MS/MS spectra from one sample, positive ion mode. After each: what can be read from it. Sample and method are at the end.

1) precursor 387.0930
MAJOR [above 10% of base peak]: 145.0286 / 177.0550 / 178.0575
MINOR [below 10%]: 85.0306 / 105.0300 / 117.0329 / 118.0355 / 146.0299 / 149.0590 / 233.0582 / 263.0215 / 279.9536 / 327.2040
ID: C16H19O11+; most likely C16H18O11 as [M+H]+. No structure assigned. A better scan would help confirm this. Confidence 0.92. RT = 1.5 min.
Annotated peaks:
- 177.0550 C10H9O3+
- 145.0286 C9H5O2+
- 117.0329 C8H5O+
Structure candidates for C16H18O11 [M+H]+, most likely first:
- O-Feruloylgalactaric acid, COc1cc(C=CC(=O)OC(C(=O)O)C(O)C(O)C(O)C(=O)O)ccc1O (0.26)
- something else (0.74)

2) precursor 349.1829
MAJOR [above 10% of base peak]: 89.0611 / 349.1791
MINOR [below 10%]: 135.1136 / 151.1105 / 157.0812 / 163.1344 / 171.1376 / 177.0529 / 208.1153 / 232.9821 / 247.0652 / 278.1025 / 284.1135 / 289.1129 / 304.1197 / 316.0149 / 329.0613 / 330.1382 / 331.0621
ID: Tentative composition C14H30NaO8+. This ion alone may not settle the call. RT = 1.7 min

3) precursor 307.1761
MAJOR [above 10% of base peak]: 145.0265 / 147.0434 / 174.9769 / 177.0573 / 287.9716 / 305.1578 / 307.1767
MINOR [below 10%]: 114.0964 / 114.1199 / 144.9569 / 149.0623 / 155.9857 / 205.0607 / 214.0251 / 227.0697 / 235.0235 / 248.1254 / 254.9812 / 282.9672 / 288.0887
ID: Tentative composition C15H23N4O3+. RT = 1.5 min

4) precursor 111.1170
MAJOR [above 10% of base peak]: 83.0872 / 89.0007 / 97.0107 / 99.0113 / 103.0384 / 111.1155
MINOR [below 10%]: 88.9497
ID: The ion is C8H15+. A better scan would help confirm this. RT = 1.7 min

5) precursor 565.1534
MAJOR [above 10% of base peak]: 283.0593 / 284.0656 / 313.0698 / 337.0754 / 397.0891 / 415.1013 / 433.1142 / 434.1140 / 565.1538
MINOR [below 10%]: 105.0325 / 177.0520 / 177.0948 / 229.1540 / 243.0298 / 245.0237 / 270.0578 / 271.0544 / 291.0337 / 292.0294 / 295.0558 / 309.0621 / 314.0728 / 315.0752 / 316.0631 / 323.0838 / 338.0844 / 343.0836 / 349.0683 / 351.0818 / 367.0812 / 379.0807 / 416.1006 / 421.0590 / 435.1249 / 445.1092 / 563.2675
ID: [M+H]+ of C26H28O14; a weak lead is O=c1cc(-c2ccc(O)cc2)oc2c(C3OC(CO)C(O)C(O)C3OC3OC(CO)C(O)C3O)c(O)cc(O)c12 or something close to it. Confidence 0.52. RT = 1.8 min.
Annotated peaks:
- 565.1538 C26H29O14+ (precursor)
- 435.1249 C21H23O10+
- 433.1142 C21H21O10+
- 415.1013 C21H19O9+
- 397.0891 C21H17O8+
- 337.0754 C12H17O11+
- 313.0698 C17H13O6+
- 309.0621 C14H13O8+
- 291.0337 C10H11O10+
- 283.0593 C16H11O5+
Structure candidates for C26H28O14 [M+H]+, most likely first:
- Isovitexin 2''-O-arabinoside, O=c1cc(-c2ccc(O)cc2)oc2cc(O)c(C3OC(CO)C(O)C(O)C3OC3OCC(O)C(O)C3O)c(O)c12 (0.10)
- O=c1cc(-c2ccc(O)cc2)oc2c(C3OC(CO)C(O)C(O)C3OC3OCC(O)C(O)C3O)c(O)cc(O)c12 (0.06)
- O=c1cc(-c2ccc(O)cc2)oc2c(C3OC(CO)C(O)C(O)C3OC3OC(CO)C(O)C3O)c(O)cc(O)c12 (0.04)
- something else (0.80)

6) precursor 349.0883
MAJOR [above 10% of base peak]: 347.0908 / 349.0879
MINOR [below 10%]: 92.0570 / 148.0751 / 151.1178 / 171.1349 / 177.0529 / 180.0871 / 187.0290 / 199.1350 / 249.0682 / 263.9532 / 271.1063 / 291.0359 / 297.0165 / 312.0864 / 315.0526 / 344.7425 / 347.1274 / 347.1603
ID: The ion is C15H18NaO8+. This ion alone may not settle the call. RT = 1.5 min

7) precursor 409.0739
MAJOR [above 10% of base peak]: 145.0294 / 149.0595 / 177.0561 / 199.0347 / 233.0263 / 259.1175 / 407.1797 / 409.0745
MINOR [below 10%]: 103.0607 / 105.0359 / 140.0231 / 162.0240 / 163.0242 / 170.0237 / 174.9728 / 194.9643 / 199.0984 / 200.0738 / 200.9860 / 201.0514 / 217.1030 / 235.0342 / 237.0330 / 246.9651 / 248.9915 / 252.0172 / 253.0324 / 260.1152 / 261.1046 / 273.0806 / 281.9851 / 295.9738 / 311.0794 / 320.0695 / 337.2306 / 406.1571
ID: The ion is C16H18NaO11+. A better scan would help confirm this. RT = 1.5 min

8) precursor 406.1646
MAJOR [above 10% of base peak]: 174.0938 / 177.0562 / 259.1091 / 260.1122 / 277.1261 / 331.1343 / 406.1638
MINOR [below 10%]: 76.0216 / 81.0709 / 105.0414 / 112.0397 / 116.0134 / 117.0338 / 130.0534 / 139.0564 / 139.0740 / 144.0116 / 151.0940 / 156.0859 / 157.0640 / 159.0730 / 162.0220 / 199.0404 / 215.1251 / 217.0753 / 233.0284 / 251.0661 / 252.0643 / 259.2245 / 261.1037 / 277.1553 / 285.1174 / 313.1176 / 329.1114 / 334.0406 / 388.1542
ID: Tentative composition C24H24NO5+. A better scan would help confirm this. Confidence 0.82. RT = 1.6 min.
Annotated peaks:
- 406.1638 C24H24NO5+ (precursor)
- 388.1542 C24H22NO4+ (loss of H2O)
- 331.1343 C22H19O3+ (loss of C2H5NO2)
- 277.1553 C20H21O+
- 259.1091 C19H15O+
- 157.0640 C11H9O+
- 117.0338 C8H5O+
- 112.0397 C5H6NO2+
- 81.0709 C6H9+

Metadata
Species: Citrus sinensis
Instrument: maXis 4G
Study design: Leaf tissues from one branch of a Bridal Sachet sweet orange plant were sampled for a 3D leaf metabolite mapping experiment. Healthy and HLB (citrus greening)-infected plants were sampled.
Extract: ethanol (100%)
Material: leaf
Project: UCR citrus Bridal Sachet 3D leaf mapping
